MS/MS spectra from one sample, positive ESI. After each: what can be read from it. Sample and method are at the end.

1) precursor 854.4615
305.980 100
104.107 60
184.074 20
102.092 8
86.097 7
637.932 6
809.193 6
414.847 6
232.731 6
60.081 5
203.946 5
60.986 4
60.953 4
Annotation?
Fragments with one fitting formula: 104.107 C5H14NO+, 102.092 C5H12NO+, 86.097 C5H12N+, 60.081 C3H10N+. Possible markers: 104.107 (choline). Eluted at 9.3 min.

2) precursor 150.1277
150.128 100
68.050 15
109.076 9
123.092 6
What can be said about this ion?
The ion is C10H16N+. Eluted at 9.6 min.

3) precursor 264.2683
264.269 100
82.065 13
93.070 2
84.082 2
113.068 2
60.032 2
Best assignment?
Ion C18H34N+, likely [M+H]+ of C18H33N; structure open. (p = 0.70). Eluted at 9.6 min.
Fragment ions: 82.065 = C5H8N+ | 93.070 = C7H9+ | 264.269 = C18H34N+ precursor

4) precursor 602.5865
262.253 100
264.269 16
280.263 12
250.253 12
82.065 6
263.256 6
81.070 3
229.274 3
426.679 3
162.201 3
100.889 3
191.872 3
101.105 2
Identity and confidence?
Tentatively the lipid Cer 40:2;O2 (C40H77NO3, [M+H-H2O]+). (p = 0.65). Eluted at 9.8 min.
Fragment ions: 82.065 = C5H8N+ | 250.253 = C17H32N+ | 262.253 = C18H32N+ | 264.269 = C18H34N+ | 280.263 = C18H34NO+

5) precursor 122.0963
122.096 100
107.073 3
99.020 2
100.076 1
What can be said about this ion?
Ion C8H12N+, likely [M+H]+ of C8H11N; structure open. Eluted at 9.8 min.

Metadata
Organism: Mus musculus
MS platform: Q Exactive
Study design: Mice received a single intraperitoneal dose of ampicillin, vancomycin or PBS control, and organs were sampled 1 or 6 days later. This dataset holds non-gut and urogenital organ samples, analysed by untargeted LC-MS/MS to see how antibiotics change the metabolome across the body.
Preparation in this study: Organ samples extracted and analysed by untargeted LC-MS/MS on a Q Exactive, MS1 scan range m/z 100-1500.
Run details: sex: female
Data set: ABX 3D Mouse Plates 22-28
